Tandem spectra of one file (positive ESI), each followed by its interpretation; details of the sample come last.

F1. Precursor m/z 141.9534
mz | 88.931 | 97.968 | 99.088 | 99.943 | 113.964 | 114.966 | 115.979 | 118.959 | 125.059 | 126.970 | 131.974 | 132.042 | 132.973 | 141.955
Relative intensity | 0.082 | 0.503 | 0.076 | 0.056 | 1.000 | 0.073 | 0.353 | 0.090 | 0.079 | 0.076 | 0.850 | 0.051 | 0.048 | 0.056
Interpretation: Reads as inorganic or metal-containing ion. Estimated probability 0.80. It comes off at 12.8 min.

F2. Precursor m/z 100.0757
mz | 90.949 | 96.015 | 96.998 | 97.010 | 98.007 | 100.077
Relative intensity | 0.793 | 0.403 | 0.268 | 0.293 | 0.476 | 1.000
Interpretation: Ion formula C5H10NO+; adduct and structure open. It comes off at 11.5 min.

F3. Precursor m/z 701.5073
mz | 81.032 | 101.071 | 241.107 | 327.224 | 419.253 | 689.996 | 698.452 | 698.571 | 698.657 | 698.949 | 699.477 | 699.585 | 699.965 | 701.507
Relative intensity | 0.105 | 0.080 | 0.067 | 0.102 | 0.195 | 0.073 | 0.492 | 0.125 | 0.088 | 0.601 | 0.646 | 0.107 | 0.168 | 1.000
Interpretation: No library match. Formula: undetermined. Small ions: 101.071 C4H9N2O+. It comes off at 10.2 min.

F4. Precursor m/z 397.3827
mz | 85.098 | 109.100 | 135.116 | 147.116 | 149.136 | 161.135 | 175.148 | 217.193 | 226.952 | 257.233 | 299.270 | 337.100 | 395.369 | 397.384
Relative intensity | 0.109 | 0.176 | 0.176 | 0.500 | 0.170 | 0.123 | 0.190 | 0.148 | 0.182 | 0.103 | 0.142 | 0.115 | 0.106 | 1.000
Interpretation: Ion formula C29H49+; adduct and structure open. It comes off at 10.2 min.

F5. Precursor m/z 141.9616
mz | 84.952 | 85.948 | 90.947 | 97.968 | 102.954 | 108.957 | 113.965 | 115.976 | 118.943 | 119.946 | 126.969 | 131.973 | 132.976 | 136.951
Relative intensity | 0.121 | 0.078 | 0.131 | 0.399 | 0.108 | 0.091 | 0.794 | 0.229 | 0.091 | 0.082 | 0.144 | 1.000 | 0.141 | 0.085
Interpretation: Reads as inorganic or metal-containing ion. Estimated probability 0.80. It comes off at 12.9 min.

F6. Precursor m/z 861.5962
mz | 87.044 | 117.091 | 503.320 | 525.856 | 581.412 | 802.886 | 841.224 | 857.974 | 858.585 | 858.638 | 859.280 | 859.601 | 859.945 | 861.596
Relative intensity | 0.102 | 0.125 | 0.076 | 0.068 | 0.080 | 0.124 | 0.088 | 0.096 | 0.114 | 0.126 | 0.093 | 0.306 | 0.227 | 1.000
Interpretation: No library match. Formula: undetermined. Small ions: 117.091 C6H13O2+, 87.044 C4H7O2+. It comes off at 10.7 min.

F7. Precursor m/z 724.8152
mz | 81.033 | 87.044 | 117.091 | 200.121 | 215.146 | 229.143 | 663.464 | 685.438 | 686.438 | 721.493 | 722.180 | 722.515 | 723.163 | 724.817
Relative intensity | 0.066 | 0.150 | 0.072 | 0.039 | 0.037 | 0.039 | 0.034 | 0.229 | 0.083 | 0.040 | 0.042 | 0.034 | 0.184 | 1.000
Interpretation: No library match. Formula: undetermined. Small ions: 117.091 C6H13O2+, 87.044 C4H7O2+. It comes off at 10.8 min.

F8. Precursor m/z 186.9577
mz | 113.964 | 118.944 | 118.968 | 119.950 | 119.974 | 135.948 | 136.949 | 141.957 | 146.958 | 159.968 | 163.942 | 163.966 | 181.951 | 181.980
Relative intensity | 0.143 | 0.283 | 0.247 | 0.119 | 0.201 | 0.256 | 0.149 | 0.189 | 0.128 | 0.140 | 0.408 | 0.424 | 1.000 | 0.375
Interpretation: Reads as inorganic or metal-containing ion. Estimated probability 0.65. It comes off at 11.3 min.

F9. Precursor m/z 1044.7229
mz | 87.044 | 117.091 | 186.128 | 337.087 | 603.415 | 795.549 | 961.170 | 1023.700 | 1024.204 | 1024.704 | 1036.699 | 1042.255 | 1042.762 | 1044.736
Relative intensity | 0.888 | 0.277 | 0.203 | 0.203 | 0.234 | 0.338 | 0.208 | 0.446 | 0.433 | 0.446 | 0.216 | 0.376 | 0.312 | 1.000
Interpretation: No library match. Formula: undetermined. Small ions: 117.091 C6H13O2+, 87.044 C4H7O2+. It comes off at 10.5 min.

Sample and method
Sample origin: Homo sapiens
MS platform: maXis
Sample: material: feces
Data set: Danone fermentation study
